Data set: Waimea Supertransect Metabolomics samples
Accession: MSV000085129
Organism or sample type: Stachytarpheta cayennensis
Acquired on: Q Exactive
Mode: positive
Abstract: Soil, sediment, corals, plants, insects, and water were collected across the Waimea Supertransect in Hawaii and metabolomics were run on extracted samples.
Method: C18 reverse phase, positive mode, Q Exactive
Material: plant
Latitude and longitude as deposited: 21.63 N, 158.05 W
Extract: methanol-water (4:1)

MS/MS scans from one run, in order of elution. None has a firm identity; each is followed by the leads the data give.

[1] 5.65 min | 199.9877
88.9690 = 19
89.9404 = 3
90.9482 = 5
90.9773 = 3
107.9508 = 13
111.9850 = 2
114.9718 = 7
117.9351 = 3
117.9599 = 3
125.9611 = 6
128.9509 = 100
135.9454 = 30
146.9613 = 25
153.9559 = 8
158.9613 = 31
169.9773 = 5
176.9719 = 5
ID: Likely inorganic or metal-containing ion. Confidence 0.80.

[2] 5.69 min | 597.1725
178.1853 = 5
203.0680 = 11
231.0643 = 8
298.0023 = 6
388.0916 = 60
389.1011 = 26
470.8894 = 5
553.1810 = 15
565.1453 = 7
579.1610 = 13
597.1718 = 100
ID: Likely formula C32H30O10 ([M+Na]+, ion C32H30NaO10+). Another ion of the same compound would help confirm this. Confidence 0.73.
Peaks: 597.1718 C32H30NaO10+ precursor; 389.1011 C21H18NaO6+; 388.0916 C21H17NaO6+•; 231.0643 C11H12NaO4+; 203.0680 C10H12NaO3+

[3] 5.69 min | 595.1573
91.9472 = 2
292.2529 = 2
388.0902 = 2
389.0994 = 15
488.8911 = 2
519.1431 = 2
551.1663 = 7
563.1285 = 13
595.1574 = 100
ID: Tentative composition C32H28NaO10+. This scan alone may not settle the call.

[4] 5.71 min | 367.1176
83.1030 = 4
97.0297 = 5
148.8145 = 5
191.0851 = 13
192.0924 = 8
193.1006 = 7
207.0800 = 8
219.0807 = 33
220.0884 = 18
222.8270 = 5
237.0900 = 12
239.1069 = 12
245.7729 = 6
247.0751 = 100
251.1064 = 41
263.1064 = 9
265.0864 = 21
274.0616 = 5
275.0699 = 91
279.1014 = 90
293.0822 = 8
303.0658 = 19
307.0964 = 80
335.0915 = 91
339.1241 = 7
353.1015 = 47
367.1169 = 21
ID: Likely formula C21H18O6 ([M+H]+, ion C21H19O6+). Confidence 0.73.
Peaks: 367.1169 C21H19O6+ precursor; 353.1015 C20H17O6+ (CH2 lost); 339.1241 C20H19O5+ (CO lost); 335.0915 C20H15O5+ (CH4O lost); 307.0964 C19H15O4+ (C2H4O2 lost); 303.0658 C19H11O4+ (C2H8O2 lost); 293.0822 C18H13O4+ (C3H6O2 lost); 279.1014 C18H15O3+ (C3H4O3 lost); 275.0699 C18H11O3+ (C3H8O3 lost); 265.0864 C17H13O3+ (C4H6O3 lost); 263.1064 C18H15O2+ (C3H4O4 lost); 251.1064 C17H15O2+ (C4H4O4 lost); 247.0751 C17H11O2+ (C4H8O4 lost); 239.1069 C16H15O2+ (C5H4O4 lost); 220.0884 C16H12O+•; 219.0807 C16H11O+ (C5H8O5 lost); 191.0851 C15H11+ (C6H8O6 lost); 97.0297 C5H5O2+

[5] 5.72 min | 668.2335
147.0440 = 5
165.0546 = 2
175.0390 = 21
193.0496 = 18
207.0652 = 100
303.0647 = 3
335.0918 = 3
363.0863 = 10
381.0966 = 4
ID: Tentative composition C34H38NO13+. Confidence 0.70.
Peaks: 363.0863 C21H15O6+; 207.0652 C11H11O4+; 193.0496 C10H9O4+; 175.0390 C10H7O3+; 147.0440 C9H7O2+

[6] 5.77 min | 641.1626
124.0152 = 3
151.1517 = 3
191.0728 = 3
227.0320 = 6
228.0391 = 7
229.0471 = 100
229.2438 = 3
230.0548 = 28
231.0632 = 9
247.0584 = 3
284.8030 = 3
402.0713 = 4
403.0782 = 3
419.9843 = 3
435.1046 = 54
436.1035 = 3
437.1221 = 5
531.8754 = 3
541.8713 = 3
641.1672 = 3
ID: Tentative composition C33H30NaO12+. Another ion of the same compound would help confirm this. Confidence 0.73.
Peaks: 641.1672 C33H30NaO12+ precursor; 437.1221 C22H22NaO8+; 435.1046 C22H20NaO8+; 231.0632 C11H12NaO4+; 230.0548 C11H11NaO4+•; 229.0471 C11H10NaO4+; 227.0320 C11H8NaO4+

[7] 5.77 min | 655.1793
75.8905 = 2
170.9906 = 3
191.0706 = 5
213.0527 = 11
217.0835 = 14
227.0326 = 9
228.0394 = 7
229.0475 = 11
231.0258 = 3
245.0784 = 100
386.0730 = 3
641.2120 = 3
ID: Tentative composition C34H32NaO12+. Another ion of the same compound would help confirm this. Confidence 0.80.
Peaks: 245.0784 C12H14NaO4+; 229.0475 C11H10NaO4+; 227.0326 C11H8NaO4+; 217.0835 C11H14NaO3+; 213.0527 C11H10NaO3+; 191.0706 C11H11O3+

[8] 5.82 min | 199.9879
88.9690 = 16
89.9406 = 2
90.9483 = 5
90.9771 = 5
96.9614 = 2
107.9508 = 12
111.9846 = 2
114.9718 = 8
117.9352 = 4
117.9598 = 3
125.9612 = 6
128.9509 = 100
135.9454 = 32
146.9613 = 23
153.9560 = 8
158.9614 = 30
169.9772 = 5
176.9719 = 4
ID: Likely inorganic or metal-containing ion. Confidence 0.80.

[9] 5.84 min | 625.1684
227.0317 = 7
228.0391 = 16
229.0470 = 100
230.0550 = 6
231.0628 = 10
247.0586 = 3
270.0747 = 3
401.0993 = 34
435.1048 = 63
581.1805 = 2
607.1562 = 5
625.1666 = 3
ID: Tentative formulas, best first: C33H30NaO11+ 0.54. If right, neutral C33H30O11, [M+Na]+. If C33H30NaO11+: assigned ions: 435.1048 C22H20NaO8+, 401.0993 C22H18NaO6+, 231.0628 C11H12NaO4+, 229.0470 C11H10NaO4+, 227.0317 C11H8NaO4+. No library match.

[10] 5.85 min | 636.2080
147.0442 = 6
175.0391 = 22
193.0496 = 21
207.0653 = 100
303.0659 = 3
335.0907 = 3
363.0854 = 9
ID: Likely formula C33H30O12 ([M+NH4]+, ion C33H34NO12+). Confidence 0.87.
Peaks: 207.0653 C11H11O4+; 193.0496 C10H9O4+; 175.0391 C10H7O3+; 147.0442 C9H7O2+

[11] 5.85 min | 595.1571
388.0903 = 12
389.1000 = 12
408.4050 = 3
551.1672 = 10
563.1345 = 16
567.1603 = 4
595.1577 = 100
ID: Likely formula C32H28O10 ([M+Na]+, ion C32H28NaO10+). Confidence 0.80.
Peaks: 595.1577 C32H28NaO10+ precursor; 563.1345 C31H24NaO9+ (CH4O lost); 551.1672 C31H28NaO8+ (CO2 lost); 389.1000 C21H18NaO6+

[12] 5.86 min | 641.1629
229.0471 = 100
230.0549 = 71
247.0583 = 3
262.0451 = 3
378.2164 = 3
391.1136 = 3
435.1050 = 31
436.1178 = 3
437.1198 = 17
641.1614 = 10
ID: Tentative composition C33H30NaO12+. Another ion of the same compound would help confirm this. Confidence 0.66.
Peaks: 641.1614 C33H30NaO12+ precursor; 437.1198 C31H17O3+; 435.1050 C22H20NaO8+; 230.0549 C11H11NaO4+•; 229.0471 C11H10NaO4+

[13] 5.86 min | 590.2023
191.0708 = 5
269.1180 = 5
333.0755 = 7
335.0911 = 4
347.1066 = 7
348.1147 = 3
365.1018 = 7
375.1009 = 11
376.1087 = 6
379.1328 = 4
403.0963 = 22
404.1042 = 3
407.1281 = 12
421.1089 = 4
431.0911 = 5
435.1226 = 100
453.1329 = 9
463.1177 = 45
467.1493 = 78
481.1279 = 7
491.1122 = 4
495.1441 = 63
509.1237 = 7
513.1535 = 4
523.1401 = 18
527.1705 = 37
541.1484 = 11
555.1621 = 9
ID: Likely formula C32H28O10 ([M+NH4]+, ion C32H32NO10+). Confidence 0.91.
Peaks: 527.1705 C31H27O8+ (CH5NO2 lost); 523.1401 C31H23O8+ (CH9NO2 lost); 509.1237 C30H21O8+ (C2H11NO2 lost); 495.1441 C30H23O7+ (C2H9NO3 lost); 481.1279 C29H21O7+ (C3H11NO3 lost); 467.1493 C29H23O6+ (C3H9NO4 lost); 463.1177 C29H19O6+ (C3H13NO4 lost); 453.1329 C28H21O6+ (C4H11NO4 lost); 407.1281 C27H19O4+ (C5H13NO6 lost); 379.1328 C26H19O3+; 365.1018 C21H17O6+; 347.1066 C25H15O2+; 335.0911 C20H15O5+; 333.0755 C20H13O5+; 269.1180 C17H17O3+; 191.0708 C11H11O3+

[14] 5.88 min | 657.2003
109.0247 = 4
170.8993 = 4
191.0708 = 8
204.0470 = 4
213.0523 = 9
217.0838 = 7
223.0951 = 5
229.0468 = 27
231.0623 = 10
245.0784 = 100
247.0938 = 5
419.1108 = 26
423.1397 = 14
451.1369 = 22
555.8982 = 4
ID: No confident formula. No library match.

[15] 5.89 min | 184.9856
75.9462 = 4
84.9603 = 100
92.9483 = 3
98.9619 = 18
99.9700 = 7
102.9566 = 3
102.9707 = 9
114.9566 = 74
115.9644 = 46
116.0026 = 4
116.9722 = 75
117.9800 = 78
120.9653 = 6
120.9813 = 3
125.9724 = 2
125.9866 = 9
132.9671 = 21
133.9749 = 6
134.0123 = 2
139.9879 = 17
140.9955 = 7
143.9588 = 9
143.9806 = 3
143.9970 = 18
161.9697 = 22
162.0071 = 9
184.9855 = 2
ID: Likely inorganic or metal-containing ion. Confidence 0.80.

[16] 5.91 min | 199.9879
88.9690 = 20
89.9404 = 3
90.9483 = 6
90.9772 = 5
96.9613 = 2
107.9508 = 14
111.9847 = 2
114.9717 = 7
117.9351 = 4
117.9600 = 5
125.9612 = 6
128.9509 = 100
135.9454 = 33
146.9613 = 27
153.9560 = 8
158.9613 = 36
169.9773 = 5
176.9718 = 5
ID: Likely inorganic or metal-containing ion. Confidence 0.80.

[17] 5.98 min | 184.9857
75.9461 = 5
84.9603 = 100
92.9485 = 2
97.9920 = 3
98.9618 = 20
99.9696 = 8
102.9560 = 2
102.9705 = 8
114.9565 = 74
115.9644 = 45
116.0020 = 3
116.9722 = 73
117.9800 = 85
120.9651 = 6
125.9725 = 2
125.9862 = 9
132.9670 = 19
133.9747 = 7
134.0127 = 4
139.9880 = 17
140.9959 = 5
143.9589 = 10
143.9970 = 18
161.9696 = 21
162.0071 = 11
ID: Likely inorganic or metal-containing ion. Confidence 0.80.

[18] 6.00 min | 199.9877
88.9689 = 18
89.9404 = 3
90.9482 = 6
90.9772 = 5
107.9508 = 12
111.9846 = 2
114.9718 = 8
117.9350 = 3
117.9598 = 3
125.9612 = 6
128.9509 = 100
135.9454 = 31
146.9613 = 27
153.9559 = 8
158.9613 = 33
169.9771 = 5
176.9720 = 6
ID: Likely inorganic or metal-containing ion. Confidence 0.80.

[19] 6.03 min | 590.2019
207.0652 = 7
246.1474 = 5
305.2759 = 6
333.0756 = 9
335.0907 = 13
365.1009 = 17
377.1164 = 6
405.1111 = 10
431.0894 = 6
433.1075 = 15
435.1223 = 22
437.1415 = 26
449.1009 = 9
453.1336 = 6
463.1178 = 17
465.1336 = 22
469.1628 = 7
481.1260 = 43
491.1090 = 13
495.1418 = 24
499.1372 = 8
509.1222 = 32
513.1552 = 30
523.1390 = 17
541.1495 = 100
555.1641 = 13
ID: The ion is C32H32NO10+. This scan alone may not settle the call. Confidence 0.91.
Peaks: 541.1495 C31H25O9+ (CH7NO lost); 523.1390 C31H23O8+ (CH9NO2 lost); 513.1552 C30H25O8+ (C2H7NO2 lost); 465.1336 C29H21O6+ (C3H11NO4 lost); 463.1178 C29H19O6+ (C3H13NO4 lost); 453.1336 C28H21O6+ (C4H11NO4 lost); 437.1415 C31H19NO2+•; 333.0756 C20H13O5+; 207.0652 C11H11O4+
